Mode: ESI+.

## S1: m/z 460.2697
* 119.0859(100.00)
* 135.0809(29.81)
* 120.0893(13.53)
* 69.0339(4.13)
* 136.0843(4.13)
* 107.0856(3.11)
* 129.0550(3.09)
Low-mass fragments fit 135.0809 C9H11O+, 119.0859 C9H11+. Formula: undetermined. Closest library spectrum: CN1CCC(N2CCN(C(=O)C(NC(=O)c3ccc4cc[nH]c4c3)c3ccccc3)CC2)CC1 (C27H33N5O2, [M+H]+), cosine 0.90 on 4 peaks; too weak to name it. Retention time: 5.1 min.

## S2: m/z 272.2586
* 239.1288(100.00)
* 113.0599(95.07) (C6H9O2+)
* 193.1232(90.67)
* 101.0598(80.37) (C5H9O2+)
* 95.0857(70.56) (C7H11+)
* 123.0810(69.73)
* 97.0650(66.26) (C6H9O+)
* 111.0445(51.56)
* 121.1013(49.85) (C9H13+)
* 221.1166(47.27)
* 111.0804(47.00) (C7H11O+)
* 211.1335(42.50)
* 151.1125(41.16)
* 137.0963(40.94) (C9H13O+)
* 109.1016(39.77) (C8H13+)
* 256.2648(38.28)
* 109.0647(35.01) (C7H9O+)
* 99.0444(32.84) (C5H7O2+)
* 169.0854(29.37)
* 167.1074(29.15)
* 113.9818(28.42)
* 93.0705(27.20) (C7H9+)
* 250.8030(26.32)
Composition C16H34NO2+; not identified further. A better scan would help confirm this. Estimated probability 0.98. Retention time: 5.1 min.

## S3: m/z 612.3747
* 89.0599(100.00) (C4H9O2+)
* 121.0651(69.09) (C8H9O+)
* 105.0701(65.19) (C8H9+)
* 133.0863(42.58) (C6H13O3+)
* 147.0809(12.61) (C10H11O+)
* 165.0915(11.05) (C10H13O2+)
* 119.0494(8.59) (C8H7O+)
* 131.0859(8.29) (C10H11+)
* 87.0441(7.64) (C4H7O2+)
* 177.1122(6.50) (C8H17O4+)
* 149.0966(6.37) (C10H13O+)
* 223.1125(4.52) (C16H15O+)
* 122.0680(4.04)
* 559.3648(3.87)
* 518.7200(3.77)
* 481.7853(3.67)
* 269.1544(3.65)
* 107.9668(3.59)
* 221.8277(3.53)
* 131.0710(3.44)
* 273.8683(3.42)
Likely formula C32H50O10 ([M+NH4]+, ion C32H54NO10+). Estimated probability 0.89. Retention time: 5.1 min.
Ranked candidates for C32H50O10 [M+NH4]+: 0.09 CC(c1ccccc1)c1ccc(OCCOCCOCCOCCOCCOCCOCCOCCOCCO)cc1 (in silico) | 0.03 OCCOCCOCCOCCOCCOCCOCCOCCOCCOc1ccccc1CCc1ccccc1 (in silico) | 0.88 none of these

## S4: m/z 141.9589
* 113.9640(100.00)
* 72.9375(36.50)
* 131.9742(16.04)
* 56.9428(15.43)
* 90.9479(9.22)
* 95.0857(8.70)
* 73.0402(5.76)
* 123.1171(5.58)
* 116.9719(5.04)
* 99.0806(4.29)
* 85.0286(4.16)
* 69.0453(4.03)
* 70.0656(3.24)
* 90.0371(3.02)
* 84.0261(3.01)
Reads as inorganic or metal-containing ion. Estimated probability 0.80. Retention time: 5.2 min.

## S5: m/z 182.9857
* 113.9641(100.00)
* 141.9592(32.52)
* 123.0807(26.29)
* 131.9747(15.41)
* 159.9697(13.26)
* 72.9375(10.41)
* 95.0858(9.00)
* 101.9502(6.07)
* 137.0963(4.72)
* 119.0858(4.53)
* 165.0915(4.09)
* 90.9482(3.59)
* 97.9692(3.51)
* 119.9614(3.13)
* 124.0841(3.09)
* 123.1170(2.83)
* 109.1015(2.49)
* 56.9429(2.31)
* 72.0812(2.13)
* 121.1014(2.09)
Reads as inorganic or metal-containing ion. Estimated probability 0.80. Retention time: 5.2 min.

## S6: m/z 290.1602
* 169.0864(100.00) (C9H13O3+)
* 127.0762(36.06) (C7H11O2+)
* 115.0394(31.52) (C5H7O3+)
* 171.1022(27.15) (C9H15O3+)
* 101.0601(22.06) (C5H9O2+)
* 97.0651(20.46) (C6H9O+)
* 139.1121(19.89) (C9H15O+)
* 227.1286(18.77) (C12H19O4+)
* 167.1072(18.05) (C10H15O2+)
* 109.0652(17.36) (C7H9O+)
* 123.0811(14.61)
* 121.1016(14.17) (C9H13+)
* 111.0446(13.13) (C6H7O2+)
* 95.0858(12.44) (C7H11+)
* 113.0602(9.50) (C6H9O2+)
* 99.0444(9.22) (C5H7O2+)
* 255.1233(8.57) (C13H19O5+)
* 185.1175(7.92) (C10H17O3+)
* 157.1230(7.50) (C9H17O2+)
* 111.0810(6.72) (C7H11O+)
* 137.0965(6.35) (C9H13O+)
* 69.0341(6.31) (C4H5O+)
* 186.0489(5.56)
* 115.0754(5.35) (C6H11O2+)
* 181.1223(5.17) (C11H17O2+)
* 107.9670(4.92)
* 268.2564(4.74)
* 192.0596(4.72)
Likely formula C13H20O6 ([M+NH4]+, ion C13H24NO6+). Estimated probability 0.85. Retention time: 5.3 min.

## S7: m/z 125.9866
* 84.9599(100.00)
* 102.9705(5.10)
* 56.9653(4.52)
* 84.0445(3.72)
Probably not a sample metabolite as such: calcium adduct ion, CaC3H4NO2+. Estimated probability 0.65. Retention time: 5.6 min.

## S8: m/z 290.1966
* 169.0862(100.00)
* 127.0757(30.18) (C7H11O2+)
* 101.0599(29.10) (C5H9O2+)
* 227.1289(20.96) (C12H19O4+)
* 97.0651(19.30) (C6H9O+)
* 139.1121(17.76) (C9H15O+)
* 167.1071(17.31)
* 109.0653(13.94) (C7H9O+)
* 121.1014(13.60) (C9H13+)
* 123.0805(13.17)
* 123.1171(9.52) (C9H15+)
* 111.0444(9.38) (C6H7O2+)
* 226.1805(9.36) (C13H24NO2+)
* 89.0600(7.89) (C4H9O2+)
* 99.0446(7.68) (C5H7O2+)
* 59.0495(7.26) (C3H7O+)
* 137.0966(7.17) (C9H13O+)
* 95.0856(6.51) (C7H11+)
* 185.1169(6.14) (C10H17O3+)
* 179.1069(6.04) (C11H15O2+)
* 113.0603(6.00) (C6H9O2+)
* 209.1167(5.80)
* 107.9672(5.73)
* 227.1852(5.33)
* 240.7302(5.12)
* 167.9688(4.97)
* 50.9033(3.74)
Likely formula C14H24O5 ([M+NH4]+, ion C14H28NO5+). Estimated probability 0.90. Retention time: 5.7 min.

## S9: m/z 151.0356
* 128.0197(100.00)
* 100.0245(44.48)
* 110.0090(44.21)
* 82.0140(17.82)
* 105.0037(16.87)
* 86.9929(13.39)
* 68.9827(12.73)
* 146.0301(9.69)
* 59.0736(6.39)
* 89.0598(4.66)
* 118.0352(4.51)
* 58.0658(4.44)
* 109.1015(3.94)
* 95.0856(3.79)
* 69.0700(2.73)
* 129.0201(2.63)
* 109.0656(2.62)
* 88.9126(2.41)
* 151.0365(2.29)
Probably not a sample metabolite as such: magnesium adduct ion, MgC5H7N2O2+. Estimated probability 0.79. Retention time: 5.8 min.

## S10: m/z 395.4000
* 84.0810(100.00) (C5H10N+)
* 58.0657(54.93) (C3H8N+)
* 123.1172(54.59) (C9H15+)
* 395.4004(16.93) (precursor)
* 322.3111(11.21) (C21H40NO+)
* 85.0843(8.96)
* 89.0600(8.57)
* 124.1207(7.95)
* 256.2637(5.62) (C16H34NO+)
* 81.0701(4.85) (C6H9+)
* 378.3732(4.68) (C25H48NO+)
* 133.0862(4.25)
* 323.3124(4.21)
* 140.1438(3.97)
* 379.3773(3.77)
* 59.0691(2.97)
* 57.0704(2.59)
* 257.2687(2.55)
* 107.9670(2.54)
[M+H]+ of C25H50N2O; a weak lead is N-(2,2,6,6-tetramethylpiperidin-4-yl)hexadecanamide, CCCCCCCCCCCCCCCC(=O)NC1CC(C)(C)NC(C)(C)C1 or something close to it. Estimated probability 0.70. Retention time: 5.8 min.
Ranked candidates for C25H50N2O [M+H]+: 0.70 N-(2,2,6,6-tetramethylpiperidin-4-yl)hexadecanamide, CCCCCCCCCCCCCCCC(=O)NC1CC(C)(C)NC(C)(C)C1 | 0.30 none of these

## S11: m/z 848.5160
* 105.0702(100.00) (C8H9+)
* 89.0599(73.97)
* 133.0863(33.79)
* 225.1278(28.49) (C16H17O+)
* 87.0442(14.47) (C4H7O2+)
* 147.0810(12.09) (C10H11O+)
* 121.0651(10.35) (C8H9O+)
* 131.0858(7.40) (C10H11+)
* 149.0963(4.62) (C10H13O+)
* 269.1539(4.46) (C18H21O2+)
* 106.0733(3.51)
* 131.0707(2.94)
* 165.0918(2.72)
* 177.1126(2.43)
* 73.0653(2.40)
Likely formula C46H70O13 ([M+NH4]+, ion C46H74NO13+). Estimated probability 0.72. Retention time: 6.0 min.
Ranked candidates for C46H70O13 [M+NH4]+: 0.11 CC(OCCOCCOCCOCCOCCOCCOCCOCCOCCOCCOCCOCCOc1ccc(C(C)c2ccccc2)cc1)c1ccccc1 (in silico) | 0.89 none of these

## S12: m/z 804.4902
* 105.0701(100.00) (C8H9+)
* 89.0598(74.07)
* 133.0863(33.45)
* 225.1277(27.32) (C16H17O+)
* 147.0808(17.33) (C10H11O+)
* 121.0651(11.58) (C8H9O+)
* 87.0442(10.59) (C4H7O2+)
* 131.0858(8.53) (C10H11+)
* 149.0965(4.76) (C10H13O+)
* 106.0734(4.53)
* 269.1541(4.46) (C18H21O2+)
* 131.0706(3.14)
* 223.1120(2.80)
* 165.0918(2.71)
* 177.1123(2.58)
Likely formula C44H66O12 ([M+NH4]+, ion C44H70NO12+). Estimated probability 0.72. Retention time: 6.0 min.

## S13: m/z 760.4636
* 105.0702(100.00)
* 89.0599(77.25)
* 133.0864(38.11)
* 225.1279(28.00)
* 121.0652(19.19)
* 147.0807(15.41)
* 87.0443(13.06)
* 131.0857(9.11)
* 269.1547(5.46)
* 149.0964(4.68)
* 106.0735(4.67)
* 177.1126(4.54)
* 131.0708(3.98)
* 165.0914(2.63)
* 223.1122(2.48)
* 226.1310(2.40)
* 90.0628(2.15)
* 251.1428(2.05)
Low-mass fragments fit 133.0864 C6H13O3+, 131.0857 C10H11+, 121.0652 C8H9O+, 105.0702 C8H9+, 89.0599 C4H9O2+, 87.0443 C4H7O2+. Possible markers: 133.0864 (polyethylene glycol unit), 89.0599 (polyethylene glycol unit). Formula: undetermined. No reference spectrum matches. Retention time: 6.0 min.

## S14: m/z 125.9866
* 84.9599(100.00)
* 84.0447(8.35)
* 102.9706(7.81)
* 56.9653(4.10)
Probably not a sample metabolite as such: calcium adduct ion, CaC3H4NO2+. Estimated probability 0.65. Retention time: 6.0 min.

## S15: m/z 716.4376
* 105.0701(100.00) (C8H9+)
* 89.0599(68.75)
* 133.0863(37.72)
* 225.1278(25.78) (C16H17O+)
* 121.0652(16.48) (C8H9O+)
* 147.0808(13.55) (C10H11O+)
* 87.0444(8.00) (C4H7O2+)
* 131.0858(6.40) (C10H11+)
* 165.0917(5.17) (C10H13O2+)
* 269.1542(4.37) (C18H21O2+)
* 177.1124(4.28)
* 149.0965(4.03) (C10H13O+)
* 226.1311(3.43)
* 106.0736(3.21)
* 223.1117(2.38)
Ion formula probably C40H62NO10+. Estimated probability 0.57. Retention time: 6.0 min.

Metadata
Organism: Homo sapiens
Instrument: Q Exactive
Study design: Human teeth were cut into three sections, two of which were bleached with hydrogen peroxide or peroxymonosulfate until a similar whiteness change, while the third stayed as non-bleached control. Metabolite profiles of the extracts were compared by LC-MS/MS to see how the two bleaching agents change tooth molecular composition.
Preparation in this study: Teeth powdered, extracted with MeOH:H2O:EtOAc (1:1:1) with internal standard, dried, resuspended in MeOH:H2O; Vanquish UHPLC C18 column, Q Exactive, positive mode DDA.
Treatment: no bleaching (control)
Material: tooth crown (enamel and dentin)
Method: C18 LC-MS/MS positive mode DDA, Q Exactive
Title: phase 3 300 human teeth samples
